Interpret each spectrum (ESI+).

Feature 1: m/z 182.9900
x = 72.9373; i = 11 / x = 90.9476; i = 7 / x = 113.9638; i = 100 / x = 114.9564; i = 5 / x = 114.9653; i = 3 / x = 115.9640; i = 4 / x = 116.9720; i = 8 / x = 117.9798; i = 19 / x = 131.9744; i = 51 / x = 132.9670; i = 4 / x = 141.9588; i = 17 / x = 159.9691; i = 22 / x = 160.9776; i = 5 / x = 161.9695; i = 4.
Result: Likely inorganic or metal-containing ion. RT 5.7 min.

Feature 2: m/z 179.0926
x = 95.0604; i = 24; ion = C5H7N2+ / x = 97.0760; i = 6; ion = C5H9N2+ / x = 110.0714; i = 7; ion = C5H8N3+ / x = 111.9684; i = 13 / x = 116.9720; i = 11 / x = 119.0493; i = 6 / x = 120.0559; i = 6; ion = C6H6N3+ / x = 129.9791; i = 6 / x = 136.0871; i = 6; ion = C7H10N3+ / x = 137.0824; i = 100; ion = C6H9N4+ / x = 138.0865; i = 8 / x = 138.1022; i = 7 / x = 139.0979; i = 6 / x = 179.0929; i = 14; ion = C8H11N4O+ (precursor).
Result: Ion C8H11N4O+, likely [M+H]+ of C8H10N4O; structure open. RT 5.7 min.

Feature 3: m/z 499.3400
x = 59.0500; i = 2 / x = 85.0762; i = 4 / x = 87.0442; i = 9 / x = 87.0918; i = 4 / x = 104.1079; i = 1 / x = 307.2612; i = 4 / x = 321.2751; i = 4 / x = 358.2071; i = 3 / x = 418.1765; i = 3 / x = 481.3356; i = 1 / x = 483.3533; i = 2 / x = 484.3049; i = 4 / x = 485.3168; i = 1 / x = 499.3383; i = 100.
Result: Ion formula C29H48NaO5+; adduct and structure open. This ion alone may not settle the call. RT 5.7 min.

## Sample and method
Sample origin: Mus musculus
Instrument: Q Exactive
Study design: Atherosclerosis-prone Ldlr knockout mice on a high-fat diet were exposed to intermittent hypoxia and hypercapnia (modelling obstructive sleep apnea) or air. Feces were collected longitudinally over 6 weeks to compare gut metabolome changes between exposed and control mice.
Run details: treatment: air (control); material: feces; time: age 11 weeks; medium: high-fat diet; method: RPLC positive mode Q Exactive; genotype: Ldlr knockout; health: healthy
Project: OSA mice LDLR-KO feces (6 weeks; positive mode)
